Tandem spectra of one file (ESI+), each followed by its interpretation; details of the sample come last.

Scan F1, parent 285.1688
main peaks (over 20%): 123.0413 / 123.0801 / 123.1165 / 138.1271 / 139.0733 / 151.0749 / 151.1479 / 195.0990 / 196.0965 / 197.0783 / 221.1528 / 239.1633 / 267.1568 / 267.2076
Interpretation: C15H25O5+; most likely C15H24O5 as [M+H]+. No structure assigned. This scan alone may not settle the call. Retention time: 5.1 min.
Peak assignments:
- 123.0801 = C8H11O+ (loss of C7H14O4)
- 123.1165 = C9H15+ (loss of C6H10O5)
- 151.0749 = C9H11O2+ (loss of C6H14O3)
- 151.1479 = C11H19+ (loss of C4H6O5)
- 221.1528 = C14H21O2+ (loss of CH2O2 + H2O)
- 239.1633 = C14H23O3+ (loss of CH2O2)

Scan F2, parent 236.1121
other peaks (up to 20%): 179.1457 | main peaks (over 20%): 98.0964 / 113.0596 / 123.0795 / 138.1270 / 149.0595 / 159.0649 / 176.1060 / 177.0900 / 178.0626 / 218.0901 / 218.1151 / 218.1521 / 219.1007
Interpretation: Ion formula probably C9H18NO6+. The call may need more than this one scan. Retention time: 5.2 min.

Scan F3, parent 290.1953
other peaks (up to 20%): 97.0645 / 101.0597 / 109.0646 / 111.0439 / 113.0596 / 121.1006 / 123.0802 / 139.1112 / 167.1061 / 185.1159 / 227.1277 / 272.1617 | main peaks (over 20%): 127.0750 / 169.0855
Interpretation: C14H28NO5+; most likely C14H24O5 as [M+NH4]+. No structure assigned. Retention time: 5.2 min.
Peak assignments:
- 97.0645 = C6H9O+ (loss of C8H19NO4)
- 101.0597 = C5H9O2+ (loss of C9H19NO3)
- 109.0646 = C7H9O+ (loss of C7H19NO4)
- 111.0439 = C6H7O2+ (loss of C8H21NO3)
- 113.0596 = C6H9O2+ (loss of C8H19NO3)
- 121.1006 = C9H13+ (loss of C5H15NO5)
- 123.0802 = C8H11O+ (loss of C6H17NO4)
- 127.0750 = C7H11O2+ (loss of C7H17NO3)
- 139.1112 = C9H15O+ (loss of C5H13NO4)
- 185.1159 = C10H17O3+ (loss of C4H11NO2)
- 227.1277 = C12H19O4+ (loss of C2H9NO)

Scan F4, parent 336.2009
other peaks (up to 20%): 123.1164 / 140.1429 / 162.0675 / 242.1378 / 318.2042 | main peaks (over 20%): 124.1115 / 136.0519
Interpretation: Low-mass fragments fit 140.1429 C9H18N+, 124.1115 C8H14N+, 123.1164 C9H15+. Retention time: 5.3 min.

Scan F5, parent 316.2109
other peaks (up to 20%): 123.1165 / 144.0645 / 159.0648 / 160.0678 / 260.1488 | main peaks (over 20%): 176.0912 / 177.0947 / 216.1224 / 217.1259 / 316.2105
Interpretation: C16H30NO5+; most likely C16H29NO5 as [M+H]+. No structure assigned. Retention time: 5.4 min.
Peak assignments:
- 123.1165 = C9H15+ (loss of C7H15NO5)
- 144.0645 = C6H10NO3+ (loss of C10H20O2)
- 159.0648 = C7H11O4+ (loss of C9H19NO)
- 176.0912 = C7H14NO4+ (loss of C9H16O)
- 216.1224 = C10H18NO4+ (loss of C6H12O)
- 260.1488 = C12H22NO5+ (loss of C4H8)
- 316.2105 = C16H30NO5+ precursor
Structure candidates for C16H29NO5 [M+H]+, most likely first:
- 0.28 COC(=O)CCC(=O)OCCN1C(C)(C)CC(O)CC1(C)C
- 0.04 COC(=O)CCC(=O)OCCN1C(C)(C)CCC(O)C1(C)C
- 0.04 C=C(CC(=O)OC)OOCCN1C(C)(C)CC(O)CC1(C)C
- 0.64 not listed

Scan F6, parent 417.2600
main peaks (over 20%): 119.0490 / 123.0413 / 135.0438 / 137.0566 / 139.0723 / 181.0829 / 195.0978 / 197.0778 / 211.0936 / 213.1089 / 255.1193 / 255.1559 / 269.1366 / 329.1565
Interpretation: Unknown. Retention time: 5.4 min.

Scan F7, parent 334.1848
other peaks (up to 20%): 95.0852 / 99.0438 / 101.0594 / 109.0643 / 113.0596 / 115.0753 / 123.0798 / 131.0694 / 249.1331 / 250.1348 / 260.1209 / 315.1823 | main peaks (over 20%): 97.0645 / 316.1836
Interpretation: Low-mass fragments fit 115.0753 C6H11O2+, 113.0596 C6H9O2+, 101.0594 C5H9O2+, 99.0438 C5H7O2+, 97.0645 C6H9O+, 95.0852 C7H11+. Retention time: 5.5 min.

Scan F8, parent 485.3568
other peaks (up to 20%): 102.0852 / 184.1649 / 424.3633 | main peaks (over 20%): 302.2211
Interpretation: Composition C26H49N2O6+; not identified further. This scan alone may not settle the call. Retention time: 5.6 min.

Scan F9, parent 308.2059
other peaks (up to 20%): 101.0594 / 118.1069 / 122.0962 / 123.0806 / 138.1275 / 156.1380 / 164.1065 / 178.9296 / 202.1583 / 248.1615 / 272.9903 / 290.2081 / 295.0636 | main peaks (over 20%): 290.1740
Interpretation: Low-mass fragments fit 156.1380 C9H18NO+, 138.1275 C9H16N+, 123.0806 C8H11O+, 122.0962 C8H12N+, 101.0594 C5H9O2+. Retention time: 5.7 min.

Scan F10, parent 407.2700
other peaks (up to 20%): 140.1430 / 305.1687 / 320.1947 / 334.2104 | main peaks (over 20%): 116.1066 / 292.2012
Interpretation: Ranked ion formulas (unconfirmed): C23H39N2O2S+ (score 0.08, explains 42%). Low-mass fragments fit 140.1430 C9H18N+, 116.1066 C6H14NO+. Retention time: 5.8 min.

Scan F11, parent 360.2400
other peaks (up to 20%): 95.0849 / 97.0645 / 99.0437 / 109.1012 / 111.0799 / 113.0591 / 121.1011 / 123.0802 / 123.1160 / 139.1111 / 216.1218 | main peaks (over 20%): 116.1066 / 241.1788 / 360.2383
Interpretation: Low-mass fragments fit 123.1160 C9H15+, 123.0802 C8H11O+, 121.1011 C9H13+, 109.1012 C8H13+, 97.0645 C6H9O+, 95.0849 C7H11+. Retention time: 5.8 min.

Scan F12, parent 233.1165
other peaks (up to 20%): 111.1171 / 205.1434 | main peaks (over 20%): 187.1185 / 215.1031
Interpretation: Composition C14H17O3+; not identified further. This scan alone may not settle the call. Much of the strong signal is not assigned to this ion. Retention time: 5.9 min.

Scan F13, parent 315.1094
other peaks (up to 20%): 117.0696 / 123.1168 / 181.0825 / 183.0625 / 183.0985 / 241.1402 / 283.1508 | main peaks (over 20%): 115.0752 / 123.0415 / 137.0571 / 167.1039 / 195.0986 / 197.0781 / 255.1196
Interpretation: Low-mass fragments fit 123.1168 C9H15+, 117.0696 C9H9+, 115.0752 C6H11O2+. Retention time: 5.9 min.

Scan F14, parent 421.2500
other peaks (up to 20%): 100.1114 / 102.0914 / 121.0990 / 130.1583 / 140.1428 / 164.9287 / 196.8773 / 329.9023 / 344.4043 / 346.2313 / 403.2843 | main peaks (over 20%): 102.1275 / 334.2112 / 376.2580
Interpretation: Low-mass fragments fit 140.1428 C9H18N+, 130.1583 C8H20N+, 102.1275 C6H16N+, 102.0914 C5H12NO+, 100.1114 C6H14N+. Retention time: 6.0 min.

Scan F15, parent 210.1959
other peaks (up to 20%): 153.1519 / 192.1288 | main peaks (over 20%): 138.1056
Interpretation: Ion formula probably C12H24N3+. This scan alone may not settle the call. Much of the strong signal is not assigned to this ion. Retention time: 6.1 min.

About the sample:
Organism: Homo sapiens
MS platform: LTQ Orbitrap Velos
Preparation in this study: MPLEx chloroform/methanol extraction; lipid (organic) phase analysed by LC-MS/MS on LTQ Orbitrap Velos, positive mode, HSS T3 column.
Method: lipidomics, positive mode, LTQ Orbitrap Velos, HSS T3 column
Time: 48 h
Treatment: mock infection
Material: primary human airway epithelial cells
Extract: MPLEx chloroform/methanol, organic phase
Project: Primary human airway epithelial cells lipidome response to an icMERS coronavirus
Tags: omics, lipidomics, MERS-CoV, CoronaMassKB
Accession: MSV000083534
